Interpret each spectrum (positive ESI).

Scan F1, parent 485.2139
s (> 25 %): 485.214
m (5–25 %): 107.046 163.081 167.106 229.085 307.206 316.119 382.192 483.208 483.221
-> Tentative composition C25H34NaO8+. Another ion of the same compound would help confirm this. It comes off at 3.9 min.

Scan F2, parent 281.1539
s (> 25 %): 153.071 165.070 [C13H9+] 178.079 179.084 183.080 [C13H11O+ loss of C6H10O] 197.060 [C13H9O2+ loss of C6H12] 199.074 [C13H11O2+ loss of C6H10] 207.081 [C15H11O+ loss of C4H10O] 211.075 [C14H11O2+ loss of C5H10]
m (5–25 %): 128.061 [C10H8+•]
-> Tentative composition C19H21O2+. A better scan would help confirm this. Estimated probability 0.77. It comes off at 3.9 min.

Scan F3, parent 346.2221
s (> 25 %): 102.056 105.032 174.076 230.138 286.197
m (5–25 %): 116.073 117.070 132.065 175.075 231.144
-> Tentative composition C17H32NO6+. Much of the strong signal is not assigned to this ion. It comes off at 4.0 min.

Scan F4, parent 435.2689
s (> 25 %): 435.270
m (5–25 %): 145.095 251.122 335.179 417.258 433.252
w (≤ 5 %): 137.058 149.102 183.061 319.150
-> Losses from the precursor: H2O to 417.258. Formula: undetermined. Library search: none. It comes off at 4.1 min.

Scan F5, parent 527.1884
s (> 25 %): 365.136 [C20H22NaO5+] 527.190 [precursor]
m (5–25 %): 135.079 [C9H11O+] 209.137 [C9H21O5+] 265.141 [C13H22NaO4+] 346.123 347.121 364.129 [C20H21NaO5+•] 525.229 525.308
-> Tentative composition C26H32NaO10+. Estimated probability 0.72. It comes off at 4.1 min.

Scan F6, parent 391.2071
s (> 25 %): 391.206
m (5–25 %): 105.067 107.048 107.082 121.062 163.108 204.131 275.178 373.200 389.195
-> Tentative composition C20H32NaO6+. A better scan would help confirm this. It comes off at 4.1 min.

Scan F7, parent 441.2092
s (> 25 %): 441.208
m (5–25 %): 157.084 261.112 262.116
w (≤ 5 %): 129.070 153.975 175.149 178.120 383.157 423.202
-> Tentative composition C20H34NaO9+. Another ion of the same compound would help confirm this. It comes off at 4.2 min.

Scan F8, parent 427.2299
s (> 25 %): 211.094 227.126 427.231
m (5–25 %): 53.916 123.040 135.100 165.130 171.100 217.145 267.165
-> Tentative composition C20H36NaO8+. Another ion of the same compound would help confirm this. It comes off at 4.2 min.

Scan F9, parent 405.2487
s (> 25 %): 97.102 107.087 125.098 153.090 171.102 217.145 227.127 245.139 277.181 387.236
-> Ion C20H37O8+, likely [M+H]+ of C20H36O8; structure open. It comes off at 4.3 min.

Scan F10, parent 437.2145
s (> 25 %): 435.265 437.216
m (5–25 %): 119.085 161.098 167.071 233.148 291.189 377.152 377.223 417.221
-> Tentative composition C21H34NaO8+. Another ion of the same compound would help confirm this. Much of the strong signal is not assigned to this ion. It comes off at 4.3 min.

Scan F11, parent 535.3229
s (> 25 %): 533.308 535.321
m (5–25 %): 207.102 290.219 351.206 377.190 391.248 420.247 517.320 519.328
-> Candidate ion formulas, none certain: C25H47N2O10+ 0.14. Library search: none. It comes off at 4.3 min.

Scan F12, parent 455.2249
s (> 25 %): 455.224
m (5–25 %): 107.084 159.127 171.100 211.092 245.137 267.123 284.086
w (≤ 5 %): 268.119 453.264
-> Tentative composition C21H36NaO9+. It comes off at 4.4 min.

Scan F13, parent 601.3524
s (> 25 %): 107.049 [C7H7O+] 283.169 [C19H23O2+]
m (5–25 %): 108.051 121.064 [C8H9O+] 133.066 147.081 [C10H11O+] 189.126 [C13H17O+] 284.174
w (≤ 5 %): 163.119 227.132
-> Tentative composition C38H49O6+. A better scan would help confirm this. Estimated probability 0.78. It comes off at 4.5 min.
Possible structures for C19H24O3 [2M+H]+ (probability): Centrolobol, Oc1ccc(CCCCC(O)CCc2ccc(O)cc2)cc1: 0.30; not listed: 0.70

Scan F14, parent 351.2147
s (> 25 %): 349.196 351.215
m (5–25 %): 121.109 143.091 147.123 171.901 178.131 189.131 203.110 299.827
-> Tentative composition C20H31O5+. A better scan would help confirm this. Much of the strong signal is not assigned to this ion. It comes off at 4.5 min.

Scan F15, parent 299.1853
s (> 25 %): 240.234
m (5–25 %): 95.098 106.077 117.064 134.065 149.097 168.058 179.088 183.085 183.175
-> Tentative composition C16H27O5+. Much of the strong signal is not assigned to this ion. It comes off at 4.6 min.

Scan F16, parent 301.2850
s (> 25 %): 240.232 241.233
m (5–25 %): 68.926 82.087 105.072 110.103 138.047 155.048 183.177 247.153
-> Tentative composition C17H37N2O2+. Much of the strong signal is not assigned to this ion. It comes off at 4.6 min.

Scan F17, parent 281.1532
s (> 25 %): 107.048 [C7H7O+] 115.055 [C9H7+] 116.063 [C9H8+•] 128.062 [C10H8+•] 129.069 [C10H9+] 153.068 165.070 [C13H9+] 199.074 [C13H11O2+ loss of C6H10] 211.075 [C14H11O2+ loss of C5H10]
m (5–25 %): 212.079
-> Ion C19H21O2+, likely [M+H]+ of C19H20O2; structure open. Estimated probability 0.75. It comes off at 4.6 min.
Possible structures for C19H20O2 [M+H]+ (probability): Oc1ccc2cc1Oc1ccc(cc1)CCCC=CCC2: 0.15; 4-O-Methylhonokiol, C=CCc1ccc(O)c(-c2ccc(OC)c(CC=C)c2)c1: 0.03; not listed: 0.82

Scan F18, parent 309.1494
s (> 25 %): 102.047 [C8H6+•] 105.069 [C8H9+] 107.048 115.055 [C9H7+] 128.063 [C10H8+•] 147.044 [C9H7O2+] 153.069 162.066 178.077 [C14H10+•] 235.074 [C16H11O2+ loss of C4H10O]
-> Tentative composition C20H21O3+. Estimated probability 0.60. It comes off at 4.6 min.

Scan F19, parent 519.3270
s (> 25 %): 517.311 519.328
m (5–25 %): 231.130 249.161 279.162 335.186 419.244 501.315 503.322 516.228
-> Tentative composition C28H48NaO7+. A better scan would help confirm this. It comes off at 4.6 min.

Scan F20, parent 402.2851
s (> 25 %): 102.056 174.076 [C7H12NO4+] 230.138 [C11H20NO4+] 286.202 [C15H28NO4+]
m (5–25 %): 119.084 [C9H11+] 158.116 175.077 231.142 287.199 [C19H27O2+] 290.159 [C13H24NO6+]
-> Tentative composition C21H40NO6+. Estimated probability 0.87. It comes off at 4.8 min.

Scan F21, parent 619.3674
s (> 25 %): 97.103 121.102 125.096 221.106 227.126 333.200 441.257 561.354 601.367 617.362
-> Formula: undetermined. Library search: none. It comes off at 4.9 min.

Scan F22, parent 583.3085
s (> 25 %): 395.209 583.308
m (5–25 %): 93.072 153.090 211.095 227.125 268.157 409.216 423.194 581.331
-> Tentative composition C28H48NaO11+. Another ion of the same compound would help confirm this. It comes off at 4.9 min.

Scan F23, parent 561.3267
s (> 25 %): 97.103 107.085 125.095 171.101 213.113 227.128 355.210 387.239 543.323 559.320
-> Tentative composition C28H49O11+. A better scan would help confirm this. It comes off at 4.9 min.

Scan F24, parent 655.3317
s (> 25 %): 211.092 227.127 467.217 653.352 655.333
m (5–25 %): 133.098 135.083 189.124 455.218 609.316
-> Formula: undetermined. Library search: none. It comes off at 4.9 min.

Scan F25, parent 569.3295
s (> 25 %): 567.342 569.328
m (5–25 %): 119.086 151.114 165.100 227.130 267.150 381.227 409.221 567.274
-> By mass alone: 119.086 C9H11+. Formula: undetermined. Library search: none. It comes off at 4.9 min.

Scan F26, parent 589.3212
s (> 25 %): 125.096 [C8H13O+] 171.102 [C9H15O3+] 213.111 [C11H17O4+] 227.128 [C12H19O4+] 383.207 [C20H31O7+] 401.216 [C20H33O8+]
m (5–25 %): 139.074 [C8H11O2+] 157.084 245.139 [C12H21O5+] 415.233 [C21H35O8+]
-> Tentative composition C29H49O12+. It comes off at 5.0 min.

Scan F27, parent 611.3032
s (> 25 %): 423.198 [C20H32NaO8+] 437.216 611.303 [precursor]
m (5–25 %): 107.085 [C8H11+] 227.130 353.194 415.227 424.207 609.317 609.360
-> Tentative composition C29H48NaO12+. It comes off at 5.0 min.

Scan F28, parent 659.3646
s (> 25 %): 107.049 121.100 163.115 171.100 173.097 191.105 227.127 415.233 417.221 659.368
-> By mass alone: 121.100 C9H13+. Formula: undetermined. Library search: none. It comes off at 5.0 min.

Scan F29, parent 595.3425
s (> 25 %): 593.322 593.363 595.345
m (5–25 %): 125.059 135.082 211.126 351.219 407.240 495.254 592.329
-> Formula: undetermined. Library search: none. It comes off at 5.0 min.

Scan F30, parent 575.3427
s (> 25 %): 97.101 [C7H13+] 107.087 125.096 [C8H13O+] 153.091 [C9H13O2+] 171.102 [C9H15O3+] 227.128 [C12H19O4+] 369.226 [C20H33O6+] 387.236 [C20H35O7+] 415.231 [C21H35O8+]
m (5–25 %): 245.137 [C12H21O5+]
-> Tentative composition C29H51O11+. It comes off at 5.0 min.

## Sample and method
Source given for the study: Homo sapiens
Acquired on: maXis
Preparation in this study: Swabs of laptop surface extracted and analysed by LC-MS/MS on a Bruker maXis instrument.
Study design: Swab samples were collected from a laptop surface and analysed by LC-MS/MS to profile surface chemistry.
Sample metadata: material: laptop surface swab; setting: laptop surface
Dataset: laptop v3
Repository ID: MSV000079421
